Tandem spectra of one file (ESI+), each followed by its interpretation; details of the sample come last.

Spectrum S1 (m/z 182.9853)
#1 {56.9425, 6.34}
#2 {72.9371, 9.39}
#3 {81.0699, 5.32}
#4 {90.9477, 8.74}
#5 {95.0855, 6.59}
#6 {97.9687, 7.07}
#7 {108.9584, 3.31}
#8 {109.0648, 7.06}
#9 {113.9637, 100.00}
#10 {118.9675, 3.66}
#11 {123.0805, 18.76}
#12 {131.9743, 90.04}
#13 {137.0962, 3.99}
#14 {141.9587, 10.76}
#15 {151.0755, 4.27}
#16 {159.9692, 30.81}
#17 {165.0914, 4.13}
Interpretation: Likely inorganic or metal-containing ion. A better scan would help confirm this. (p = 0.78). Elutes at 166 s.

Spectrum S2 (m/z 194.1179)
#1 {58.0655, 8.62} = C3H8N+
#2 {111.9684, 1.54}
#3 {129.9790, 1.38}
#4 {130.0170, 1.70}
#5 {135.0441, 42.82} = C8H7O2+ loss of C3H9N
#6 {142.9786, 1.77}
#7 {151.0753, 2.86} = C9H11O2+ loss of C2H5N
#8 {165.0914, 1.45}
#9 {170.9730, 1.66}
#10 {171.0265, 4.05}
#11 {176.0703, 2.54}
#12 {194.1177, 100.00} = precursor
Interpretation: Ion C11H16NO2+, likely [M]+ of C11H16NO2; structure open. (p = 0.85). Elutes at 150 s.
Ranked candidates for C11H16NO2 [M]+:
(4-carboxyphenyl)methyl-trimethylazanium, C[N+](C)(C)Cc1ccc(C(=O)O)cc1 (52%)
(3-carboxyphenyl)methyl-trimethylazanium, C[N+](C)(C)Cc1cccc(C(=O)O)c1 (6%)
other (42%)

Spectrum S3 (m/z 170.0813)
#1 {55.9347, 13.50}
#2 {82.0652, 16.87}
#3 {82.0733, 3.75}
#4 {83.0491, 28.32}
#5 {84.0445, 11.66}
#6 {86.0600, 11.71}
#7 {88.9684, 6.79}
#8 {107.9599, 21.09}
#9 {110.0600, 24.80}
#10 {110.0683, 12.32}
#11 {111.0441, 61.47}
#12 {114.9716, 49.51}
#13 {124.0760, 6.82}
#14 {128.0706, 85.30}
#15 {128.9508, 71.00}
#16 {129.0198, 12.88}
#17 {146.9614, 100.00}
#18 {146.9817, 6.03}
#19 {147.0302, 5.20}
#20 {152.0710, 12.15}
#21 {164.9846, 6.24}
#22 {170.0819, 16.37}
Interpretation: Ion formula C8H12NO3+; adduct and structure open. A better scan would help confirm this. Elutes at 178 s.

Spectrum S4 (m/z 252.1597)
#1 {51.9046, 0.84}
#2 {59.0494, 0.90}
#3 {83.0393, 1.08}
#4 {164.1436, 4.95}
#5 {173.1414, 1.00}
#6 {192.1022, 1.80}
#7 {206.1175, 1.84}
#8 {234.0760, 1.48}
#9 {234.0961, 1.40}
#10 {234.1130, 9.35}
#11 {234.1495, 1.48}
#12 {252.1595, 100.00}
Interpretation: Mass differences fit H2O to 234.1495, C2H6O to 206.1175. Fragments with one fitting formula: 164.1436 C11H18N+, 59.0494 C3H7O+. Formula: undetermined. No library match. Elutes at 239 s.

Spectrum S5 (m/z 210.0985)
#1 {58.0653, 1.12} = C3H8N+
#2 {71.9582, 0.88}
#3 {88.0757, 6.56} = C4H10NO+
#4 {123.0111, 6.75}
#5 {126.0663, 4.69} = C5H8N3O+ loss of C3H4N2O
#6 {140.0922, 0.89} = C5H10N5+ loss of C3H2O2
#7 {154.0614, 3.39} = C6H8N3O2+ loss of C2H4N2
#8 {166.0533, 1.10}
#9 {192.1016, 1.03}
#10 {195.0749, 13.47} = C7H9N5O2+•
#11 {210.0985, 100.00} = precursor
Interpretation: Ion C8H12N5O2+, likely [M+H]+ of C8H11N5O2; structure open. (p = 0.88). Elutes at 211 s.
Ranked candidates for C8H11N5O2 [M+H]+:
8-hydroxy-6-imino-1,3,9-trimethylpurin-2-one, Cn1c(=N)c2nc(O)n(C)c2n(C)c1=O (8%)
2-amino-6-methoxy-7,9-dimethylpurin-8-one, COc1nc(N)nc2c1n(C)c(=O)n2C (6%)
8-Aminocaffeine, Cn1c(=O)c2c(nc(N)n2C)n(C)c1=O (4%)
Cn1c(=O)c2c(nc(O)n2C)n(C)c1=N (in silico) (3%)
other (79%)

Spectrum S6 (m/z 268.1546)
#1 {67.9637, 0.96}
#2 {70.0653, 1.12} = C4H8N+
#3 {82.1112, 1.13}
#4 {83.0858, 1.07} = C6H11+
#5 {135.9104, 1.05}
#6 {150.1449, 0.98}
#7 {152.0708, 1.28} = C8H10NO2+
#8 {163.9695, 1.07}
#9 {164.1060, 0.94} = C10H14NO+
#10 {176.1069, 1.62} = C11H14NO+ loss of C3H8O3
#11 {180.1015, 1.34} = C10H14NO2+ loss of C4H8O2
#12 {194.0809, 1.62} = C10H12NO3+ loss of C4H10O
#13 {194.1180, 2.11} = C11H16NO2+ loss of C3H6O2
#14 {208.0972, 1.68} = C11H14NO3+ loss of C3H8O
#15 {222.1124, 1.12} = C12H16NO3+ loss of C2H6O
#16 {222.1487, 1.89} = C13H20NO2+ loss of CH2O2
#17 {244.8552, 1.18}
#18 {248.8775, 1.09}
#19 {250.0710, 1.93}
#20 {250.1079, 7.94}
#21 {250.1439, 6.09} = C14H20NO3+ loss of H2O
#22 {268.1543, 100.00} = precursor
Interpretation: Tentative composition C14H22NO4+. (p = 0.57). Elutes at 244 s.
Ranked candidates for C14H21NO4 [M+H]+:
Aspersitin, CCC(C)C(=O)C1=C(N)C(C)(O)C(=O)C(C)=C1OC (14%)
other (86%)

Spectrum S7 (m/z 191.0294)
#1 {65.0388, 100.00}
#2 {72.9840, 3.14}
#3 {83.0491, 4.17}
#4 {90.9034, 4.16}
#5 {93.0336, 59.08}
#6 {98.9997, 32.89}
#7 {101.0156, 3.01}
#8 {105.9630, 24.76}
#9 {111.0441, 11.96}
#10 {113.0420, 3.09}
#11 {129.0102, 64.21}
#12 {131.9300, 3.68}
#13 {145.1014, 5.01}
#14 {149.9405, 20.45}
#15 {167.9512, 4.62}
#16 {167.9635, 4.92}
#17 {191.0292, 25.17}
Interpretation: Fragments with one fitting formula: 65.0388 C5H5+. Candidate ion formulas, none certain: C7H12O2PS+ (66% of fragment height). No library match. Elutes at 122 s.

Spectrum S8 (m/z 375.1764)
#1 {114.0548, 0.95} = C5H8NO2+
#2 {184.0842, 3.12} = C8H12N2O3+•
#3 {209.0922, 1.04} = C10H13N2O3+
#4 {222.0764, 1.09}
#5 {243.0978, 1.37} = C10H15N2O5+
#6 {244.1054, 3.13} = C10H16N2O5+•
#7 {245.0895, 1.87} = C10H15NO6+•
#8 {256.1052, 6.98} = C11H16N2O5+•
#9 {257.1133, 3.81} = C11H17N2O5+
#10 {270.1212, 1.40} = C12H18N2O5+•
#11 {283.1302, 1.67}
#12 {284.1014, 0.90}
#13 {285.1083, 1.03} = C12H17N2O6+ loss of C4H10O2
#14 {310.1160, 4.90} = C14H18N2O6+•
#15 {311.1241, 4.06} = C14H19N2O6+ loss of C2H8O2
#16 {315.1193, 2.03} = C13H19N2O7+ loss of C3H8O
#17 {316.1266, 10.78} = C13H20N2O7+•
#18 {331.1496, 12.49} = C14H23N2O7+ loss of C2H4O
#19 {342.1425, 4.04} = C15H22N2O7+•
#20 {358.1616, 0.99}
#21 {360.1527, 3.76} = C15H24N2O8+•
#22 {375.1763, 100.00} = precursor
Interpretation: Ion C16H27N2O8+, likely [M+H]+ of C16H26N2O8; structure open. (p = 0.88). Elutes at 145 s.

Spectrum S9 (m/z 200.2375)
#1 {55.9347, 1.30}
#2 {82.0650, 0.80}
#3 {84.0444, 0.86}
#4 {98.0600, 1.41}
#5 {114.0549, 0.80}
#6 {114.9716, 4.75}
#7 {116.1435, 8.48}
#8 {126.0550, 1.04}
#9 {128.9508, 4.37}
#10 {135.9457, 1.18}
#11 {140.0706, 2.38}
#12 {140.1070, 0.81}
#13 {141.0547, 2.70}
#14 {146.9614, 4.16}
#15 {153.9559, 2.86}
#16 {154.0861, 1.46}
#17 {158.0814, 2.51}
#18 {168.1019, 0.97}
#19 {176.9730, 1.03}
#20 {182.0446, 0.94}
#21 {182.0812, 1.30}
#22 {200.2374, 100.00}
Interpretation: Tentative composition C13H30N+. Elutes at 225 s.

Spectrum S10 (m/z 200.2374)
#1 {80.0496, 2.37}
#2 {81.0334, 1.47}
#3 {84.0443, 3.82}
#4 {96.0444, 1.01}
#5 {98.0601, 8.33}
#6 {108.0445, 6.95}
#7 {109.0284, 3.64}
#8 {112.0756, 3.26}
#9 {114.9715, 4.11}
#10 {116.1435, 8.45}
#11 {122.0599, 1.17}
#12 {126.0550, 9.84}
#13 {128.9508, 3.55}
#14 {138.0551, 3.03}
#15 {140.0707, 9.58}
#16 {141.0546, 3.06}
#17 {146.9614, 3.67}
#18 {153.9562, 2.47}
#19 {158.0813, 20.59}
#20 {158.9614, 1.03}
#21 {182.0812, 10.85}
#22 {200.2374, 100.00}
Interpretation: Tentative composition C13H30N+. A better scan would help confirm this. Elutes at 202 s.

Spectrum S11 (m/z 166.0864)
#1 {58.0654, 3.69}
#2 {95.0492, 4.75} = C6H7O+ loss of C3H5NO
#3 {102.0219, 6.71}
#4 {103.0543, 4.07} = C8H7+ loss of CH5NO2
#5 {107.0490, 3.22}
#6 {110.0600, 3.85}
#7 {120.0325, 7.68}
#8 {120.0808, 100.00} = C8H10N+ phenylalanine immonium
#9 {124.0870, 15.11}
#10 {138.0551, 4.87} = C7H8NO2+ loss of C2H4
#11 {138.0913, 4.52} = C8H12NO+ loss of CO
#12 {142.9670, 33.79}
#13 {166.0864, 16.98} = precursor
Interpretation: Likely Phenylalanine, NC(Cc1ccccc1)C(=O)O (C9H11NO2, [M+H]+). Likely class: Carboxylic acids and derivatives. (p = 0.88). Elutes at 203 s.
Ranked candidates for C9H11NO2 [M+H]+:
Phenylalanine, NC(Cc1ccccc1)C(=O)O (88%)
other (12%)

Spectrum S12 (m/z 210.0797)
#1 {70.0652, 0.69} = C4H8N+
#2 {85.0285, 0.75} = C4H5O2+
#3 {88.0758, 4.08} = C4H10NO+
#4 {121.0887, 0.63}
#5 {123.0110, 4.27} = C3H7O3S+ loss of C4H9NO
#6 {145.1753, 0.53}
#7 {152.0866, 0.51}
#8 {164.1071, 5.61}
#9 {166.0533, 0.65} = C5H12NO3S+ loss of C2H4O
#10 {169.0861, 1.00}
#11 {182.0810, 0.58}
#12 {192.1022, 0.73}
#13 {210.0796, 100.00} = precursor
Interpretation: Ion formula C7H16NO4S+; adduct and structure open. Likely class: Oxazinanes. (p = 0.95). Elutes at 139 s.

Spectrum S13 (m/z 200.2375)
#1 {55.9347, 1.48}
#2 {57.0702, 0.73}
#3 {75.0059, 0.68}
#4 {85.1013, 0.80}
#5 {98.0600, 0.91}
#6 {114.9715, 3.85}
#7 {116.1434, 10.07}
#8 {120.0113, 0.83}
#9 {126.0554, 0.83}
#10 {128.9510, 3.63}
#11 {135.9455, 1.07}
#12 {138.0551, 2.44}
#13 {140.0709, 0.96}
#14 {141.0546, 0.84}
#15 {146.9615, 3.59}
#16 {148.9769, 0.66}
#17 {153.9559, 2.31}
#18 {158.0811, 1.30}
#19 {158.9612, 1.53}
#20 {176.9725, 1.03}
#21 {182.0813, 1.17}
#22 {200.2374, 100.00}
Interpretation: Tentative composition C13H30N+. Elutes at 154 s.

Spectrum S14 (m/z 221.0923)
#1 {119.0858, 3.47}
#2 {130.0652, 12.67} = C9H8N+ loss of C2H5NO3
#3 {132.0445, 6.98} = C8H6NO+ loss of C3H7NO2
#4 {157.0762, 9.55} = C10H9N2+ loss of CH2O2 + H2O
#5 {158.0602, 30.22} = C10H8NO+ loss of CH5NO2
#6 {161.0964, 3.33}
#7 {175.0867, 100.00} = C10H11N2O+ loss of CH2O2
#8 {203.0820, 3.59}
#9 {221.0921, 35.06} = precursor
Interpretation: [M+H]+ of C11H12N2O3; best candidate, uncertain: Oxindolylalanine, NC(CC1C(=O)Nc2ccccc21)C(=O)O. Likely class: Indoles and derivatives. (p = 0.64). Elutes at 237 s.
Ranked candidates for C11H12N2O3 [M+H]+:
Oxindolylalanine, NC(CC1C(=O)Nc2ccccc21)C(=O)O (64%)
O=C(O)C1CC2c3ccccc3NOC2N1 (4%)
2-(3-amino-2-oxo-3,4-dihydro-1H-quinolin-4-yl)acetic acid, NC1C(=O)Nc2ccccc2C1CC(=O)O (4%)
O=C(O)C1CC2(O)c3ccccc3NC2N1 (3%)
other (25%)

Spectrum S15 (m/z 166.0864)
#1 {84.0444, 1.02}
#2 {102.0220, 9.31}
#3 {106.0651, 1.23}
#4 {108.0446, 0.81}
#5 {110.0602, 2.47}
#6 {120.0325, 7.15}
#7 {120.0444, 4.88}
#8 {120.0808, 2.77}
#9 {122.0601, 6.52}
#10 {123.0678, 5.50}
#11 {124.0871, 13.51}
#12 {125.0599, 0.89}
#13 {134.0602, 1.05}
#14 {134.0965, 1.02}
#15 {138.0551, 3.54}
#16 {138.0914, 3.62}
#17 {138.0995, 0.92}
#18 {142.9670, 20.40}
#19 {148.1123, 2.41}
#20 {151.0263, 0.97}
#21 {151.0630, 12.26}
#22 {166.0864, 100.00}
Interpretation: Tentative composition C9H12NO2+. Elutes at 234 s.

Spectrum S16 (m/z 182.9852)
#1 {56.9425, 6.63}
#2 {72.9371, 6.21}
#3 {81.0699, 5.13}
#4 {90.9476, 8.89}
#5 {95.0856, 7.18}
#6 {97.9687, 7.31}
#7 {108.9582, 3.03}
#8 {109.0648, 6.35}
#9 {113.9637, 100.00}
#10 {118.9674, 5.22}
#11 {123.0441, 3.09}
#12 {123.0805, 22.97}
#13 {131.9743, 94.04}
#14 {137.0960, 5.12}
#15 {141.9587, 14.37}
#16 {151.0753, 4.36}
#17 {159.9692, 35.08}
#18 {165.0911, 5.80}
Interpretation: Likely inorganic or metal-containing ion. A better scan would help confirm this. (p = 0.78). Elutes at 211 s.

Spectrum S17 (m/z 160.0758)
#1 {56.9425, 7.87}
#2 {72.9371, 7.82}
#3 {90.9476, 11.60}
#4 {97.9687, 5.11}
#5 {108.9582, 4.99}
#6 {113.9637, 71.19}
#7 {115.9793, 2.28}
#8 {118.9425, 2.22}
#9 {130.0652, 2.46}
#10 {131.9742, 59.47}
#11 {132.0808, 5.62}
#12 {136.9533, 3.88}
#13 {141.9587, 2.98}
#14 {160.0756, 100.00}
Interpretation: Tentative composition C10H10NO+. The call may need more than this one scan. Much of the strong signal is not assigned to this ion. Elutes at 162 s.

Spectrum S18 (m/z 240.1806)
#1 {55.9350, 7.23}
#2 {85.9484, 8.63}
#3 {89.0597, 85.22} = C4H9O2+
#4 {107.0704, 9.05} = C4H11O3+
#5 {112.9948, 9.37}
#6 {120.9330, 8.83}
#7 {133.0861, 42.51}
#8 {147.1873, 9.73}
#9 {180.1475, 10.23}
#10 {188.1093, 8.57}
#11 {195.1229, 100.00} = C8H19O5+ loss of C2H7N
#12 {222.1131, 9.76}
#13 {222.1485, 14.23}
Interpretation: [M+NH4]+ of C10H22O5; best candidate, uncertain: 3,6,9,12-Tetraoxatetradecan-1-ol, CCOCCOCCOCCOCCO. Likely class: Organooxygen compounds. A better scan would help confirm this. (p = 0.68). Elutes at 210 s.
Ranked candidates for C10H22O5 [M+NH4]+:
3,6,9,12-Tetraoxatetradecan-1-ol, CCOCCOCCOCCOCCO (68%)
other (32%)

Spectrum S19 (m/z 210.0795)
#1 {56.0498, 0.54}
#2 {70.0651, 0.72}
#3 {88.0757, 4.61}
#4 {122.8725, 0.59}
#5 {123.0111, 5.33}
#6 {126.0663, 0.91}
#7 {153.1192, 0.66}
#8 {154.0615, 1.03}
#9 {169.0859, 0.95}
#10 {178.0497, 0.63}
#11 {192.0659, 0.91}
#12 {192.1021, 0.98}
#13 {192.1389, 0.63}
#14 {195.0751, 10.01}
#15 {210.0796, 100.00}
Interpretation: Ion formula C7H16NO4S+; adduct and structure open. Elutes at 212 s.

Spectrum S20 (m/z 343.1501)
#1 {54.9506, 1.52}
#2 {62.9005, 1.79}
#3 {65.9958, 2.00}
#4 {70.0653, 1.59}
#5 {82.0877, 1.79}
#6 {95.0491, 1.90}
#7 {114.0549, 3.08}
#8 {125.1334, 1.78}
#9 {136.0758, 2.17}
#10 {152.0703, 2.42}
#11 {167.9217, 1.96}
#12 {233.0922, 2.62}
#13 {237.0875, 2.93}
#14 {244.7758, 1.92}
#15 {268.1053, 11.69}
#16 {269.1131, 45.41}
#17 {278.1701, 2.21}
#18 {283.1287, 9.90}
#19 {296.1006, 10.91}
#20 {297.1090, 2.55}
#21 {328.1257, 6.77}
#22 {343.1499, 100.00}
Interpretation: Mass differences fit C2H4O2 to 283.1287. Candidate ion formulas, none certain: C15H23N2O7+ (76% of fragment height). If right, neutral C15H22N2O7, [M+H]+. If C15H23N2O7+: peaks explained: 297.1090 C13H17N2O6+, 283.1287 C13H19N2O5+, 269.1131 C12H17N2O5+, 237.0875 C11H13N2O4+, 233.0922 C12H13N2O3+, 152.0703 C8H10NO2+, 136.0758 C8H10NO+, 114.0549 C5H8NO2+, 95.0491 C6H7O+. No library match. Elutes at 202 s.

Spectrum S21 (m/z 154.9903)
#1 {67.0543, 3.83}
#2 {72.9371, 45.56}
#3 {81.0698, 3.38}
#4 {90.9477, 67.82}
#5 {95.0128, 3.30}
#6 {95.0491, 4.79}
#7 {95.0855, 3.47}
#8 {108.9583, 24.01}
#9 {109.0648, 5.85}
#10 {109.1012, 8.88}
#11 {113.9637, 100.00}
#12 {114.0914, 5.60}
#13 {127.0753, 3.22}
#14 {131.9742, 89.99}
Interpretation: Likely inorganic or metal-containing ion. (p = 0.80). Elutes at 210 s.

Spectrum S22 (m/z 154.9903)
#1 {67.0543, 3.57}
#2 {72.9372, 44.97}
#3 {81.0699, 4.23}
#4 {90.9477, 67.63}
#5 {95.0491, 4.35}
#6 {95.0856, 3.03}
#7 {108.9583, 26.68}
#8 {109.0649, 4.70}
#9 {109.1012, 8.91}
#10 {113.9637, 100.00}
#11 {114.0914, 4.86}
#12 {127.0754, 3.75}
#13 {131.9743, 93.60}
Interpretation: Likely inorganic or metal-containing ion. (p = 0.80). Elutes at 164 s.

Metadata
Listed for the study as a whole: Synechococcus, environmental samples
Instrument: Q Exactive
Preparation in this study: Positive mode LC-MS/MS on a Q Exactive; marine dissolved organic matter and algal extracts.
Sample: method: positive mode MS/MS, Q Exactive
Data set: DOM Interlab-LCMS 2021 - lab22
Accession: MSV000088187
